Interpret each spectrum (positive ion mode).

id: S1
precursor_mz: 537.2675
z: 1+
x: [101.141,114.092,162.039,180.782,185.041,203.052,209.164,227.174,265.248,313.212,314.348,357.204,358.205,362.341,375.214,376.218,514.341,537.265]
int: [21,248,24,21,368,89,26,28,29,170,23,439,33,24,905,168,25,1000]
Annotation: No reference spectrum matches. No formula scored well. Fragments with one fitting formula: 114.092 C6H12NO+. It comes off at 3.0 min.

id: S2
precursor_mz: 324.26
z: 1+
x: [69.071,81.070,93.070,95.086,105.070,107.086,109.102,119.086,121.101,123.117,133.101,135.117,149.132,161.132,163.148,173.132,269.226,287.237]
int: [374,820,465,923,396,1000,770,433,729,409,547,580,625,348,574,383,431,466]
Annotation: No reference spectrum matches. No formula scored well. Fragments with one fitting formula: 119.086 C9H11+, 109.102 C8H13+, 107.086 C8H11+, 105.070 C8H9+, 95.086 C7H11+, 93.070 C7H9+, 81.070 C6H9+, 69.071 C5H9+. It comes off at 3.1 min.

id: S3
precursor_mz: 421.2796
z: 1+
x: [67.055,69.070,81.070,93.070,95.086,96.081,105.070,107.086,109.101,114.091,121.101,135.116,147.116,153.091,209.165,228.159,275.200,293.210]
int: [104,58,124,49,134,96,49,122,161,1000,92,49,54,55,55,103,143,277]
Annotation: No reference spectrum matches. No formula scored well. Fragments with one fitting formula: 114.091 C6H12NO+, 109.101 C8H13+, 107.086 C8H11+, 96.081 C6H10N+, 95.086 C7H11+, 81.070 C6H9+, 69.070 C5H9+, 67.055 C5H7+. It comes off at 3.2 min.

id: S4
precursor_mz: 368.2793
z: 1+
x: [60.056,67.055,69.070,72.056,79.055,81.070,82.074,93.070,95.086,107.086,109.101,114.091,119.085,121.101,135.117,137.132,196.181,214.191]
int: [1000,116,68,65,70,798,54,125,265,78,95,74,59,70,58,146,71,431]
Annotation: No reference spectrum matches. No formula scored well. Fragments with one fitting formula: 137.132 C10H17+, 119.085 C9H11+, 114.091 C6H12NO+, 109.101 C8H13+, 107.086 C8H11+, 95.086 C7H11+, 93.070 C7H9+, 81.070 C6H9+, 79.055 C6H7+, 69.070 C5H9+, 67.055 C5H7+. It comes off at 3.2 min.

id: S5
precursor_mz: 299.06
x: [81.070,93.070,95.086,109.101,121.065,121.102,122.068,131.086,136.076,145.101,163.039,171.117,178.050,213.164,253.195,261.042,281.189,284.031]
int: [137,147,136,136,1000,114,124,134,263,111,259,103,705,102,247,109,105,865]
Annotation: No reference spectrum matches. No formula scored well. Fragments with one fitting formula: 145.101 C11H13+, 131.086 C10H11+, 121.065 C8H9O+, 109.101 C8H13+, 95.086 C7H11+, 93.070 C7H9+, 81.070 C6H9+. It comes off at 3.3 min.

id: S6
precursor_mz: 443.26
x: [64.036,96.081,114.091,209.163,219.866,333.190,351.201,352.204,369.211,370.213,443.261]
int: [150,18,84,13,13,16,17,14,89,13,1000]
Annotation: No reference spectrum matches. No formula scored well. Fragments with one fitting formula: 114.091 C6H12NO+, 96.081 C6H10N+. It comes off at 3.2 min.

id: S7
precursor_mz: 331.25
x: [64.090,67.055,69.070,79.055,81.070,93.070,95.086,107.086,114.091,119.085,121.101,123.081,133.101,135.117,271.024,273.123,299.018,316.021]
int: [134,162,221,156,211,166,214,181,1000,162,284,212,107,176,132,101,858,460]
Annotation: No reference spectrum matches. No formula scored well. Fragments with one fitting formula: 123.081 C8H11O+, 119.085 C9H11+, 114.091 C6H12NO+, 107.086 C8H11+, 95.086 C7H11+, 93.070 C7H9+, 81.070 C6H9+, 79.055 C6H7+, 69.070 C5H9+, 67.055 C5H7+. It comes off at 3.1 min.

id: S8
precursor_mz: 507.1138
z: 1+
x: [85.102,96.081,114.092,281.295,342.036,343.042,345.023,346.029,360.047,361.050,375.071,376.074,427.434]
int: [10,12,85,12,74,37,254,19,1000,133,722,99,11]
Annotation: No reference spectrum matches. No formula scored well. Fragments with one fitting formula: 114.092 C6H12NO+. It comes off at 3.0 min.

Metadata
Organism or sample type: Euphorbiaceae
Instrument: Q-Exactive Plus
Preparation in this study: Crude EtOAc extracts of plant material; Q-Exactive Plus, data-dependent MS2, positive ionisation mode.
Extract: ethyl acetate
Method: Q-Exactive Plus, ddMS2, positive mode
Material: plant crude extract
Setting: New Caledonia
Dataset: New Caledonian Euphorbiaceae part1
